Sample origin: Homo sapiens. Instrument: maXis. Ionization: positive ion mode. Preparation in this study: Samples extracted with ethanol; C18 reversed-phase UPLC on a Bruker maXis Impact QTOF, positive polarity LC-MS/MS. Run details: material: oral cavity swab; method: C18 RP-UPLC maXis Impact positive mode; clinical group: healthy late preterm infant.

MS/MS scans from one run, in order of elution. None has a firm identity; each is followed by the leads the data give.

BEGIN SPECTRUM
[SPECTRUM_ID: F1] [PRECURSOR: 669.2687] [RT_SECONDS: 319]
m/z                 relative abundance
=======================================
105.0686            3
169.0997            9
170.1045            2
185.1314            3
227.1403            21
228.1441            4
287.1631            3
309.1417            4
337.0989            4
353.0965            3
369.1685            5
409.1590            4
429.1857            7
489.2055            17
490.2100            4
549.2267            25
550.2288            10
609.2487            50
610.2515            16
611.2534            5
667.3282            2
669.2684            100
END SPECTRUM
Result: Tentative composition C30H46NaO15+. This scan alone may not settle the call.
Fragment ions: 669.2684 = C30H46NaO15+ precursor; 609.2487 = C28H42NaO13+; 549.2267 = C26H38NaO11+; 489.2055 = C24H34NaO9+; 429.1857 = C22H30NaO7+; 409.1590 = C13H29O14+; 369.1685 = C20H26NaO5+; 227.1403 = C14H20NaO+

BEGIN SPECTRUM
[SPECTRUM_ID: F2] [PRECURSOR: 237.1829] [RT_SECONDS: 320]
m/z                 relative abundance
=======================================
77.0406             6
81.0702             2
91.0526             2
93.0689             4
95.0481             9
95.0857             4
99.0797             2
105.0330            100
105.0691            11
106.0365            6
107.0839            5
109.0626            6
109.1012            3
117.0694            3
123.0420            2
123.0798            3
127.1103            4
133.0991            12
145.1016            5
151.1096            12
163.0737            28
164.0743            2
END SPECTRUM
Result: Ion C15H25O2+, likely [M+H]+ of C15H24O2; structure open. This scan alone may not settle the call.
Fragment ions: 127.1103 = C8H15O+; 107.0839 = C8H11+; 105.0691 = C8H9+; 105.0330 = C7H5O+; 95.0481 = C6H7O+; 77.0406 = C6H5+

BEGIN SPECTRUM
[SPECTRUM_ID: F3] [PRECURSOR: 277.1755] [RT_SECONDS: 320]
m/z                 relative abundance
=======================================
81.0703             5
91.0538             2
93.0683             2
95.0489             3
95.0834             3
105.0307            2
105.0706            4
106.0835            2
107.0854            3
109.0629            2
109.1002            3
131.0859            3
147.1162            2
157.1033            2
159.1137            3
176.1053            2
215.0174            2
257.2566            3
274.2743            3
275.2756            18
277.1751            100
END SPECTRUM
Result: Composition C15H26NaO3+; not identified further. This scan alone may not settle the call.
Fragment ions: 277.1751 = C15H26NaO3+ precursor; 157.1033 = C12H13+; 131.0859 = C10H11+; 109.0629 = C5H10NaO+; 107.0854 = C8H11+; 105.0706 = C8H9+; 105.0307 = C5H6NaO+; 95.0489 = C6H7O+; 81.0703 = C6H9+

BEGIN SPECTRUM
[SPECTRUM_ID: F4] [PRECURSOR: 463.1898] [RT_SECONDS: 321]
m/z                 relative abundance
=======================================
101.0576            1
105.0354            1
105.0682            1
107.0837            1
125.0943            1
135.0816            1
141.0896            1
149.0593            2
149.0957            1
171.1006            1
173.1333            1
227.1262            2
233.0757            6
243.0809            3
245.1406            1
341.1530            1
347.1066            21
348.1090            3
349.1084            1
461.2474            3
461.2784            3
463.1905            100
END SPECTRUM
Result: Tentative composition C22H32NaO9+. This scan alone may not settle the call.
Fragment ions: 463.1905 = C22H32NaO9+ precursor; 347.1066 = C16H20NaO7+; 245.1406 = C12H21O5+; 173.1333 = C13H17+; 135.0816 = C9H11O+; 125.0943 = C6H14NaO+; 105.0354 = C7H5O+

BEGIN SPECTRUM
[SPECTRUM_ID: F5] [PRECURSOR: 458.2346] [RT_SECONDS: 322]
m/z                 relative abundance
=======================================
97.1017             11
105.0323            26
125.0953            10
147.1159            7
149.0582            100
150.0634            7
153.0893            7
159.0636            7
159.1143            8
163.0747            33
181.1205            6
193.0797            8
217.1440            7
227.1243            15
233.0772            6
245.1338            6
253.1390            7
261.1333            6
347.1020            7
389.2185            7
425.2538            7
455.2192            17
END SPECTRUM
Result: Tentative composition C22H36NO9+. This scan alone may not settle the call.
Fragment ions: 389.2185 = C19H33O8+; 261.1333 = C12H21O6+; 245.1338 = C19H17+; 217.1440 = C11H21O4+; 181.1205 = C11H17O2+; 163.0747 = C10H11O2+; 159.0636 = C7H11O4+; 153.0893 = C9H13O2+; 149.0582 = C9H9O2+; 147.1159 = C11H15+; 125.0953 = C8H13O+; 105.0323 = C7H5O+; 97.1017 = C7H13+

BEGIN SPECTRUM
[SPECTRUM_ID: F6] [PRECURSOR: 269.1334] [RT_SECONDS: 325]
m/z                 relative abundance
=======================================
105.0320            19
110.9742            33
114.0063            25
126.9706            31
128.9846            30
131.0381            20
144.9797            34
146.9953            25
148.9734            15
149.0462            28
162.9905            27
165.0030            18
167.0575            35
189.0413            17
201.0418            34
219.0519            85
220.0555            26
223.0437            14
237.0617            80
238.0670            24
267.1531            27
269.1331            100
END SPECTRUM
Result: Tentative composition C12H22NaO5+. Another ion of the same compound would help confirm this. Much of the strong signal is not assigned to this ion.

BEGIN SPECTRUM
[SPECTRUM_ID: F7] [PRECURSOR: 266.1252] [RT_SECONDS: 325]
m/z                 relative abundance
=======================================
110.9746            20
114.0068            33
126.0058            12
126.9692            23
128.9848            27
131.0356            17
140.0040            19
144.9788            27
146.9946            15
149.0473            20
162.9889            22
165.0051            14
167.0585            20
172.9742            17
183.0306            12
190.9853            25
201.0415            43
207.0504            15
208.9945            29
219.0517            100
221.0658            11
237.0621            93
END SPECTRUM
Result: Neutral losses: C2H7N to 221.0658, C3H9N to 207.0504. Formula: undetermined. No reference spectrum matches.

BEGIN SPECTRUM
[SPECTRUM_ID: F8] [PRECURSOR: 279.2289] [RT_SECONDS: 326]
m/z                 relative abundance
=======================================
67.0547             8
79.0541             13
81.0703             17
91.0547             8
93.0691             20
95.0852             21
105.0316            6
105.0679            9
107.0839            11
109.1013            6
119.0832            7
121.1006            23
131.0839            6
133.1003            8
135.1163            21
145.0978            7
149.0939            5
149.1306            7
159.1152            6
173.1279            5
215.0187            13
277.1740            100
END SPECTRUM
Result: Tentative composition C18H31O2+. This scan alone may not settle the call.
Fragment ions: 135.1163 = C10H15+; 133.1003 = C10H13+; 131.0839 = C10H11+; 121.1006 = C9H13+; 109.1013 = C8H13+; 107.0839 = C8H11+; 95.0852 = C7H11+; 93.0691 = C7H9+; 91.0547 = C7H7+; 81.0703 = C6H9+; 79.0541 = C6H7+; 67.0547 = C5H7+

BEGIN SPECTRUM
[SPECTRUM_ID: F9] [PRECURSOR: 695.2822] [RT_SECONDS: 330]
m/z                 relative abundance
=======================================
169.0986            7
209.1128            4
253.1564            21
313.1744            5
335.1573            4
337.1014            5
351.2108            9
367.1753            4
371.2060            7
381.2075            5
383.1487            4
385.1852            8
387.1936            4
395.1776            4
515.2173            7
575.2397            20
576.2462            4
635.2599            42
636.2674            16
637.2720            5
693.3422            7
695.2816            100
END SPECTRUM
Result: Tentative composition C32H48NaO15+.
Fragment ions: 695.2816 = C32H48NaO15+ precursor; 575.2397 = C26H39O14+; 515.2173 = C24H35O12+; 313.1744 = C18H26NaO3+; 209.1128 = C10H18NaO3+

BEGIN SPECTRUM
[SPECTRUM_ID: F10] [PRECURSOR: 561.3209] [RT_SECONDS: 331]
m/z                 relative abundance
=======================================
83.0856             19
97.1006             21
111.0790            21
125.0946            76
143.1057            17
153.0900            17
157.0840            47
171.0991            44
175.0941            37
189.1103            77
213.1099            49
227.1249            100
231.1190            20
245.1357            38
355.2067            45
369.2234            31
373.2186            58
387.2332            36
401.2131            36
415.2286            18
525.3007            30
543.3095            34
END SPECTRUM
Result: Tentative composition C28H49O11+. This scan alone may not settle the call.
Fragment ions: 525.3007 = C28H45O9+; 415.2286 = C21H35O8+; 401.2131 = C20H33O8+; 373.2186 = C19H33O7+; 369.2234 = C20H33O6+; 245.1357 = C19H17+; 231.1190 = C18H15+; 213.1099 = C11H17O4+; 189.1103 = C9H17O4+; 153.0900 = C9H13O2+; 143.1057 = C8H15O2+; 125.0946 = C8H13O+; 111.0790 = C7H11O+; 97.1006 = C7H13+; 83.0856 = C6H11+

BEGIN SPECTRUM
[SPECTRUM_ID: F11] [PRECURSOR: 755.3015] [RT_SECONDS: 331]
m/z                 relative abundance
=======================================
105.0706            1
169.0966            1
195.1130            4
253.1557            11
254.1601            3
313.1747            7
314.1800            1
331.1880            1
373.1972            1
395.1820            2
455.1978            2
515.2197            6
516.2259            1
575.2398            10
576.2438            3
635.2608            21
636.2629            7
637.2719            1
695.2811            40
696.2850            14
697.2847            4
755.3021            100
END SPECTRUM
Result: Neutral losses: C2H4O2 to 695.2811, C6H12O6 to 575.2398. Formula: undetermined. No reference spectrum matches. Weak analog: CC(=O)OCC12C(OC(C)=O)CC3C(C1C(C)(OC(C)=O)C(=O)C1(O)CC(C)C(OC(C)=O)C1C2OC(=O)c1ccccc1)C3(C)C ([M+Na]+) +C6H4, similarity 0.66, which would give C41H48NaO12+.

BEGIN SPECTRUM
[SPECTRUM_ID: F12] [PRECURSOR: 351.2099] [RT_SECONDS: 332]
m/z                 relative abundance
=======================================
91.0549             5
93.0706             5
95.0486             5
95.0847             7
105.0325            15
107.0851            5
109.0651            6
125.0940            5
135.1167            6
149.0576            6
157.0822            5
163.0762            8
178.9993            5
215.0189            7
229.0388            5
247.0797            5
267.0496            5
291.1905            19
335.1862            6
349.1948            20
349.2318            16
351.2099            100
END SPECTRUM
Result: Neutral losses: C2H4O2 to 291.1905. Small ions: 93.0706 C7H9+. Formula: undetermined. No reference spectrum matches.

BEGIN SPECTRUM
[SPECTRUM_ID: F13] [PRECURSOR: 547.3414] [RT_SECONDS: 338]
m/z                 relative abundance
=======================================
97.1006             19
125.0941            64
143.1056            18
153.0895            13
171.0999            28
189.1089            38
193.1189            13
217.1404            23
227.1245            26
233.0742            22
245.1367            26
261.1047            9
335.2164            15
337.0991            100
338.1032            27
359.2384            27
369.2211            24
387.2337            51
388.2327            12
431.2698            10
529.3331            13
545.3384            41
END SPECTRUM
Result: Tentative composition C28H51O10+. This scan alone may not settle the call. Much of the strong signal is not assigned to this ion.

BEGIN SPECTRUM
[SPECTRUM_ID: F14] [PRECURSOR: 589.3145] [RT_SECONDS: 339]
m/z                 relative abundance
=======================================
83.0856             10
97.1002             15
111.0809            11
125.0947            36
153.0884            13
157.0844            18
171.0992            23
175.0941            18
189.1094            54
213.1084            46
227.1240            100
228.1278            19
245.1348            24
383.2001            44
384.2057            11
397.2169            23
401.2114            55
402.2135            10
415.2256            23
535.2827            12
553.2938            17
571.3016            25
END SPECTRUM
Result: Neutral losses: H2O to 571.3016, 2 H2O to 553.2938, 3 H2O to 535.2827. Small ions: 97.1002 C7H13+, 83.0856 C6H11+. Formula: undetermined. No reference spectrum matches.

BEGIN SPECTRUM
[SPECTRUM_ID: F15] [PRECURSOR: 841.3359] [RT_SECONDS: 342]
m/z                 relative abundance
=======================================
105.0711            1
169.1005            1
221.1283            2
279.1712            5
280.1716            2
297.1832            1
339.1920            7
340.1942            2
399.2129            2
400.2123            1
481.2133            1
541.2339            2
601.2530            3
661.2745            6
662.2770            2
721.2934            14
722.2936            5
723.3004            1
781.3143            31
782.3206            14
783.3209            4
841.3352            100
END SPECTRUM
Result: Neutral losses: C2H4O2 to 781.3143, C6H12O6 to 661.2745. Formula: undetermined. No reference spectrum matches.

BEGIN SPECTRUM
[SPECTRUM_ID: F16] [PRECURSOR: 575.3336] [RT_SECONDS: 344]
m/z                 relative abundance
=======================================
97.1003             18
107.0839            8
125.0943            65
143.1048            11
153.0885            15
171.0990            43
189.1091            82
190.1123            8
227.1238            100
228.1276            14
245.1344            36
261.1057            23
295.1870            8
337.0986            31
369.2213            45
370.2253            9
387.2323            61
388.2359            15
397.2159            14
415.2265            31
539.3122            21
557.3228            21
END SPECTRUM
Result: Neutral losses: H2O to 557.3228, 2 H2O to 539.3122. Small ions: 97.1003 C7H13+. Formula: undetermined. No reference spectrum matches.

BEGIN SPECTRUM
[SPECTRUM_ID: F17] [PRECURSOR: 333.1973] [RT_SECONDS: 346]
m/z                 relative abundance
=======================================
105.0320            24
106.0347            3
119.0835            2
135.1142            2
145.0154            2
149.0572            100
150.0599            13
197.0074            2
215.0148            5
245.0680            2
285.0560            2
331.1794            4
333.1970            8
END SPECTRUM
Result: Tentative composition C18H28NaO4+. The selected precursor is its M+2 isotope peak.

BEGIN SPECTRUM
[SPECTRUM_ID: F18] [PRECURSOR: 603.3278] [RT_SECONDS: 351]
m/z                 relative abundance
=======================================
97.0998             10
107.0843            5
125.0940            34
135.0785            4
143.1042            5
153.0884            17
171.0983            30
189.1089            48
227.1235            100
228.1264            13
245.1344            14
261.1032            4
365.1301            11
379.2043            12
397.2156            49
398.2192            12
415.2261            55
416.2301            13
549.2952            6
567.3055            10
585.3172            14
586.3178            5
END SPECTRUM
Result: Tentative composition C30H49O12+. The selected precursor is its M+2 isotope peak.

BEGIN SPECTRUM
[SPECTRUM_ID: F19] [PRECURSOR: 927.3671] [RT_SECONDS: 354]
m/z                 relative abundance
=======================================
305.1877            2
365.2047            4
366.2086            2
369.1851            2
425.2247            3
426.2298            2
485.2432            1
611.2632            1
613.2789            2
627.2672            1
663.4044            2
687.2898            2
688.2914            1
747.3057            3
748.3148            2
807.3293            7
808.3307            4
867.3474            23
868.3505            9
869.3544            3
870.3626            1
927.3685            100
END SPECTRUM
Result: Neutral losses: C2H4O2 to 867.3474, C6H12O6 to 747.3057. Formula: undetermined. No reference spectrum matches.

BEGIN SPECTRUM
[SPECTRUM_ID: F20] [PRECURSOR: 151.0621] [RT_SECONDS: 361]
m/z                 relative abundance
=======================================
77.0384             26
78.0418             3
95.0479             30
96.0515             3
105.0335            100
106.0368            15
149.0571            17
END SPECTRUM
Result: Ion C6H7N4O+, likely [M+H]+ of C6H6N4O; structure open. This scan alone may not settle the call.

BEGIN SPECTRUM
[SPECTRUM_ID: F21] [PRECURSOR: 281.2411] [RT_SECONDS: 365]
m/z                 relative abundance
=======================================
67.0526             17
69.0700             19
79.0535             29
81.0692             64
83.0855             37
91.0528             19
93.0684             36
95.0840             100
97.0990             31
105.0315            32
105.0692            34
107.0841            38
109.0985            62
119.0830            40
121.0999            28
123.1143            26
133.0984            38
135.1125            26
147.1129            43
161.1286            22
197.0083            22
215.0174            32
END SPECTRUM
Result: Small ions: 69.0700 C5H9+. Formula: undetermined. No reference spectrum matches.

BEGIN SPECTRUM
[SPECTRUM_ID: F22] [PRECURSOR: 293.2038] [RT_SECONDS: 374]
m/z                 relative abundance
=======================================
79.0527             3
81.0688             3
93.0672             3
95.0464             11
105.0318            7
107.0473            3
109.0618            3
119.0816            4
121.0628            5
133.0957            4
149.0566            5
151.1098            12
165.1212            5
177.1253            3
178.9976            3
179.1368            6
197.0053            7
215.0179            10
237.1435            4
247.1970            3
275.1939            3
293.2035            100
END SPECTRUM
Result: Neutral losses: H2O to 275.1939, CH2O2 to 247.1970, C4H8 to 237.1435. Small ions: 133.0957 C5H13N2O2+. Formula: undetermined. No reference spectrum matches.
